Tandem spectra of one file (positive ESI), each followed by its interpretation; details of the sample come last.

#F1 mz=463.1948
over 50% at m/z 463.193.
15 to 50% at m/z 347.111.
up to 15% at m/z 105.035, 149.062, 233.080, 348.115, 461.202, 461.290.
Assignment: Best ion formula, uncertain: C22H32NaO9+. (p = 0.62). Eluted at 320 s.
Assigned peaks: 105.035: C7H5O+ | 149.062: C9H9O2+ | 347.111: C16H20NaO7+ | 463.193: precursor

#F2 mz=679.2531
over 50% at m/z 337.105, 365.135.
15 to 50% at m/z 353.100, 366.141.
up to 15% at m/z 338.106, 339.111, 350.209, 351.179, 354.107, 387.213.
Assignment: Formula candidates: C40H39O10+ (100% of fragment height). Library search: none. Eluted at 311 s.

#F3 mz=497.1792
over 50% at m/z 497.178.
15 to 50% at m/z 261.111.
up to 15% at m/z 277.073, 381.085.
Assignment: C25H30NaO9+; most likely C25H30O9 as [M+Na]+. No structure assigned. This scan alone may not settle the call. (p = 0.86). Eluted at 335 s.
Assigned peaks: 277.073: C14H13O6+ | 497.178: precursor

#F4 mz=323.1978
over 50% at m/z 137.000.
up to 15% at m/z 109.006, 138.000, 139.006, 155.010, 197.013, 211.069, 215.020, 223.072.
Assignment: [M+H]+ of C15H31O5P, probably butyl 3-dibutoxyphosphorylpropanoate, CCCCOC(=O)CCP(=O)(OCCCC)OCCCC. (p = 0.72). Eluted at 387 s.
Candidates for C15H31O5P [M+H]+, with the chance of each: butyl 3-dibutoxyphosphorylpropanoate, CCCCOC(=O)CCP(=O)(OCCCC)OCCCC, p=72% | other, p=28%
Assigned peaks: 109.006: C2H6O3P+ | 137.000: C3H6O4P+ | 155.010: C3H8O5P+

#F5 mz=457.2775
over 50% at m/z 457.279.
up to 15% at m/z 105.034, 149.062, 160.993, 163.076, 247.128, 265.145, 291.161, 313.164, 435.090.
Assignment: The ion is C22H42NaO8+. This scan alone may not settle the call. (p = 0.96). Eluted at 397 s.
Assigned peaks: 105.034: C7H5O+ | 149.062: C9H9O2+ | 163.076: C10H11O2+ | 265.145: C13H22NaO4+ | 313.164: C14H26NaO6+ | 457.279: precursor

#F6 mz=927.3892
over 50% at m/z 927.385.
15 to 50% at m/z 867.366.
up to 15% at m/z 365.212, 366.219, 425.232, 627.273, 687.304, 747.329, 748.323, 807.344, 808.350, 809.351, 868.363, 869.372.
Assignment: Precursor loses C2H4O2 to 867.366, C6H12O6 to 747.329. No formula scored well. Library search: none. Eluted at 353 s.

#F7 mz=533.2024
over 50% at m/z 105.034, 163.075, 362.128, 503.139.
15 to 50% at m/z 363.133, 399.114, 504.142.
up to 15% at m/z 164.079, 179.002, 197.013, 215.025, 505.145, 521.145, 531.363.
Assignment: Best ion formula, uncertain: C26H26FN8O4+. This spectrum alone may not be enough to confirm it. (p = 0.76). Eluted at 395 s.
Candidates for C26H25FN8O4 [M+H]+, with the chance of each: C#CCN(Cc1cc2c(=O)[nH]c(C)nc2cc1C)c1ccc(C(=O)NC(CCc2nn[nH]n2)C(=O)O)c(F)c1, p=57% | other, p=43%

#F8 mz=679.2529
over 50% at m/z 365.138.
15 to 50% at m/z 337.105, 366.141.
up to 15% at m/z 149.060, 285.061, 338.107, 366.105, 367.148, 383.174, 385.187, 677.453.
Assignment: Formula candidates: C40H39O10+ (96% of fragment height). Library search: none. Eluted at 343 s.

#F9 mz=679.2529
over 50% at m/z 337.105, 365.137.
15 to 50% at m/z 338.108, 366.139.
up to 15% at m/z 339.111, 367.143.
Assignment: C38H40NaO10+; most likely C19H20O5 as [2M+Na]+. No structure assigned. Another ion of the same compound would help confirm this. (p = 0.78). Eluted at 392 s.

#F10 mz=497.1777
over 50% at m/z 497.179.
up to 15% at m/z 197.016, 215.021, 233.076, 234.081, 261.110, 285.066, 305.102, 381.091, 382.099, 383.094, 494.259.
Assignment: C25H30NaO9+; most likely C25H30O9 as [M+Na]+. No structure assigned. (p = 0.89). Eluted at 338 s.
Assigned peaks: 215.021: C8H7O7+ | 233.076: C11H14NaO4+ | 381.091: C19H18NaO7+ | 497.179: precursor

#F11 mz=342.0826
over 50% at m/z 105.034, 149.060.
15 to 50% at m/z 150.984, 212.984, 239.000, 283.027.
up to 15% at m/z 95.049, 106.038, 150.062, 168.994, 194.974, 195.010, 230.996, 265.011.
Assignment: Reads as calcium adduct ion (CaC17H19N2OCl+). (p = 0.55). Eluted at 359 s.

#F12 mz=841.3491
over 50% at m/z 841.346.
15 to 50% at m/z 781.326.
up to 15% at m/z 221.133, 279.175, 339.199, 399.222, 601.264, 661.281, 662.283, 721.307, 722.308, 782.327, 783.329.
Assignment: Precursor loses C2H4O2 to 781.326, C6H12O6 to 661.281. No formula scored well. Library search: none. Eluted at 342 s.

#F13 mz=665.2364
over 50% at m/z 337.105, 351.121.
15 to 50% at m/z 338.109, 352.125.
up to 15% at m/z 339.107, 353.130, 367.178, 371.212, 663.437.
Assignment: Formula candidates: C39H37O10+ (93% of fragment height). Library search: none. Eluted at 381 s.

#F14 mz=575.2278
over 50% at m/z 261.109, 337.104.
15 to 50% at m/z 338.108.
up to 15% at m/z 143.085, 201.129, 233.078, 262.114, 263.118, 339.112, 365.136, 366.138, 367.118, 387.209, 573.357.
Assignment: C31H36NaO9+; most likely C31H36O9 as [M+Na]+. No structure assigned. This scan alone may not settle the call. (p = 0.72). Eluted at 304 s.
Assigned peaks: 261.109: C13H18NaO4+

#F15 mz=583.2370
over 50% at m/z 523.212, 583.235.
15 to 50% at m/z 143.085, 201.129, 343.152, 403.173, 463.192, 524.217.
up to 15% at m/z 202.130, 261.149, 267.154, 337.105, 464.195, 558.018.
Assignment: Best ion formula, uncertain: C26H40NaO13+. This scan alone may not settle the call. (p = 0.71). Eluted at 304 s.
Assigned peaks: 201.129: C14H17O+ | 267.154: C13H24NaO4+ | 343.152: C18H24NaO5+ | 403.173: C20H28NaO7+ | 523.212: C24H36NaO11+ (C2H4O2 lost) | 583.235: precursor

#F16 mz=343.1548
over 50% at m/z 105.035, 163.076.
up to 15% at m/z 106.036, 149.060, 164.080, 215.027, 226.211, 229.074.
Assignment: Tentatively Di(propylene glycol) dibenzoate, CC(COCC(C)OC(=O)c1ccccc1)OC(=O)c1ccccc1 (C20H22O5, [M+H]+). (p = 0.60). Eluted at 306 s.
Candidates for C20H22O5 [M+H]+, with the chance of each: Di(propylene glycol) dibenzoate, CC(COCC(C)OC(=O)c1ccccc1)OC(=O)c1ccccc1, p=60% | 2-(2-benzoyloxypropoxy)propyl benzoate, CC(COC(=O)c1ccccc1)OCC(C)OC(=O)c1ccccc1, p=11% | 3-(3-benzoyloxypropoxy)propyl benzoate, O=C(OCCCOCCCOC(=O)c1ccccc1)c1ccccc1, p=10% | 2-(1-benzoyloxypropan-2-yloxy)propyl benzoate, CC(COC(=O)c1ccccc1)OC(C)COC(=O)c1ccccc1, p=9% | other, p=10%
Assigned peaks: 105.035: C7H5O+ | 149.060: C9H9O2+ | 163.076: C10H11O2+

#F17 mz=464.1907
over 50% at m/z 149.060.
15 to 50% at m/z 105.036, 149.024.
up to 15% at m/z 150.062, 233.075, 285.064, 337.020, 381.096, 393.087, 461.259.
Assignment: C23H30NO9+; most likely C23H26O9 as [M+NH4]+. No structure assigned. This scan alone may not settle the call. (p = 0.77). Eluted at 311 s.
Candidates, with the chance of each: O=C(OCCOCCOCCOCCOCCOc1ccc([N+](=O)[O-])cc1)c1ccccc1 as [M+H]+, p=12% | O=C(OCCOCCOCCOCCOC(=O)c1ccccc1C(=O)O)c1ccccc1 as [M+NH4]+ (in silico), p=7% | other, p=81%
Assigned peaks: 105.036: C7H5O+ | 149.024: C8H5O3+ | 149.060: C9H9O2+

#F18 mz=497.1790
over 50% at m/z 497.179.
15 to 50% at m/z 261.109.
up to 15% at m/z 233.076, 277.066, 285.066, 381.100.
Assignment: C25H30NaO9+; most likely C25H30O9 as [M+Na]+. No structure assigned. This scan alone may not settle the call. (p = 0.87). Eluted at 333 s.
Assigned peaks: 261.109: C13H18NaO4+ | 277.066: C12H14NaO6+ | 497.179: precursor

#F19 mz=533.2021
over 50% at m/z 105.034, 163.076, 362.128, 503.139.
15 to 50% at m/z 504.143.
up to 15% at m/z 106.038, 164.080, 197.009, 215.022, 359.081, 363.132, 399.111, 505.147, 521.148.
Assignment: Best ion formula, uncertain: C26H26FN8O4+. This spectrum alone may not be enough to confirm it. (p = 0.79). Eluted at 394 s.

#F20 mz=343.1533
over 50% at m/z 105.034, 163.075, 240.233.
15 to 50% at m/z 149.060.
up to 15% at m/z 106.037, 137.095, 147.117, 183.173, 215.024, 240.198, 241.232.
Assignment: Tentatively Di(propylene glycol) dibenzoate, CC(COCC(C)OC(=O)c1ccccc1)OC(=O)c1ccccc1 or a related isomer (C20H22O5, [M+H]+). This scan alone may not settle the call. (p = 0.56). Eluted at 310 s.
Candidates for C20H22O5 [M+H]+, with the chance of each: Di(propylene glycol) dibenzoate, CC(COCC(C)OC(=O)c1ccccc1)OC(=O)c1ccccc1, p=25% | 2-(2-benzoyloxypropoxy)propyl benzoate, CC(COC(=O)c1ccccc1)OCC(C)OC(=O)c1ccccc1, p=15% | 3-(3-benzoyloxypropoxy)propyl benzoate, O=C(OCCCOCCCOC(=O)c1ccccc1)c1ccccc1, p=7% | other, p=53%
Assigned peaks: 105.034: C7H5O+ | 137.095: C9H13O+ | 147.117: C11H15+ | 149.060: C9H9O2+ | 163.075: C10H11O2+

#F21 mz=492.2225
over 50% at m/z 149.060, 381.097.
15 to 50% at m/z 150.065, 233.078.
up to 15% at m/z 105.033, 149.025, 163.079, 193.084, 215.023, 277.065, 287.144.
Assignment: The ion is C25H34NO9+. Another ion of the same compound would help confirm this. Some main peaks are unassigned, so the spectrum may be mixed. Eluted at 340 s.

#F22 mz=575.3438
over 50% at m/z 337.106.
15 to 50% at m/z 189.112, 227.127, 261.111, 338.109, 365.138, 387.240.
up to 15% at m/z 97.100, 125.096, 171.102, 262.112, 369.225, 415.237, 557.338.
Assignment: Best ion formula, uncertain: C29H51O11+. This scan alone may not settle the call. Some main peaks are unassigned, so the spectrum may be mixed. Eluted at 344 s.

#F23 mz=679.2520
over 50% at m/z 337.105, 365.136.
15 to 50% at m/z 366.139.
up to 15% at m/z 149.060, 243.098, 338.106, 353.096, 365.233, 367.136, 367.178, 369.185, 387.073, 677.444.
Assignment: C38H40NaO10+; most likely C19H20O5 as [2M+Na]+. No structure assigned. Another ion of the same compound would help confirm this. (p = 0.82). Eluted at 375 s.

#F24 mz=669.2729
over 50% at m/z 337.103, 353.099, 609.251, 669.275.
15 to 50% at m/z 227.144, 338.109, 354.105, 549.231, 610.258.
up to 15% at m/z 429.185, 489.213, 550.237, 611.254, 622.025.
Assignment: Best ion formula, uncertain: C30H46NaO15+. (p = 0.69). Eluted at 317 s.
Assigned peaks: 227.144: C16H19O+ | 429.185: C22H30NaO7+ | 489.213: C24H34NaO9+ | 609.251: C28H42NaO13+ (C2H4O2 lost) | 669.275: precursor

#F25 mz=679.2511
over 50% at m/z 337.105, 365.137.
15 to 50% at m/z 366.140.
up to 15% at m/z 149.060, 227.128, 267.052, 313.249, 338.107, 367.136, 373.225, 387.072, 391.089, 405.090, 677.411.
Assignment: C38H40NaO10+; most likely C19H20O5 as [2M+Na]+. No structure assigned. Another ion of the same compound would help confirm this. (p = 0.80). Eluted at 377 s.

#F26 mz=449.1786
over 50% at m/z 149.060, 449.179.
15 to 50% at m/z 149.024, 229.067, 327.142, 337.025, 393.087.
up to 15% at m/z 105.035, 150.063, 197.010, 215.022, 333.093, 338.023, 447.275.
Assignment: Best ion formula, uncertain: C21H30NaO9+. This scan alone may not settle the call. (p = 0.88). Eluted at 309 s.
Assigned peaks: 105.035: C7H5O+ | 149.024: C8H5O3+ | 149.060: C9H9O2+ | 197.010: C8H5O6+ | 333.093: C15H18NaO7+ | 449.179: precursor

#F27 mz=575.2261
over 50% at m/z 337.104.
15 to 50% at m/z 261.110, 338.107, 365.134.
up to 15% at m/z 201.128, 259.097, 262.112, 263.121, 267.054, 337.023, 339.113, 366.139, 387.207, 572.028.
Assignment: Best ion formula, uncertain: C31H36NaO9+. (p = 0.60). Eluted at 306 s.
Assigned peaks: 365.134: C20H22NaO5+

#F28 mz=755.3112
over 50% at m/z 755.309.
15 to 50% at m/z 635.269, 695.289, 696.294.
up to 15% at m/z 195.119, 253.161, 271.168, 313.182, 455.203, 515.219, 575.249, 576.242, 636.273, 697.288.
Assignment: Best ion formula, uncertain: C34H52NaO17+. (p = 0.67). Eluted at 330 s.
Assigned peaks: 195.119: C15H15+ | 253.161: C18H21O+ | 313.182: C20H25O3+ | 455.203: C24H32NaO7+ | 515.219: C24H35O12+ | 575.249: C28H40NaO11+ | 695.289: C32H48NaO15+ (C2H4O2 lost) | 755.309: precursor

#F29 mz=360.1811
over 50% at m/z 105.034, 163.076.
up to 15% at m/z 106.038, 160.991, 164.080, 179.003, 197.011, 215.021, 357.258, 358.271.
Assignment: Tentatively Di(propylene glycol) dibenzoate, CC(COCC(C)OC(=O)c1ccccc1)OC(=O)c1ccccc1 (C20H22O5, [M+NH4]+). (p = 0.62). Eluted at 397 s.
Candidates for C20H22O5 [M+NH4]+, with the chance of each: Di(propylene glycol) dibenzoate, CC(COCC(C)OC(=O)c1ccccc1)OC(=O)c1ccccc1, p=62% | 2-(2-benzoyloxypropoxy)propyl benzoate, CC(COC(=O)c1ccccc1)OCC(C)OC(=O)c1ccccc1, p=14% | 2-(1-benzoyloxypropan-2-yloxy)propyl benzoate, CC(COC(=O)c1ccccc1)OC(C)COC(=O)c1ccccc1, p=6% | 3-(3-benzoyloxypropoxy)propyl benzoate, O=C(OCCCOCCCOC(=O)c1ccccc1)c1ccccc1, p=4% | other, p=14%
Assigned peaks: 105.034: C7H5O+ | 163.076: C10H11O2+

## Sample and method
Source: Homo sapiens
Instrument: maXis
Preparation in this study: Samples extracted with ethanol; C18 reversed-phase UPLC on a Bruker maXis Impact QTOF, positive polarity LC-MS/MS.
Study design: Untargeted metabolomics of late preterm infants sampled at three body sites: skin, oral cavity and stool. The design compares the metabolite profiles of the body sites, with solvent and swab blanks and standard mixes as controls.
Method: C18 RP-UPLC maXis Impact positive mode
Material: skin swab
Clinical group: healthy late preterm infant
Tags: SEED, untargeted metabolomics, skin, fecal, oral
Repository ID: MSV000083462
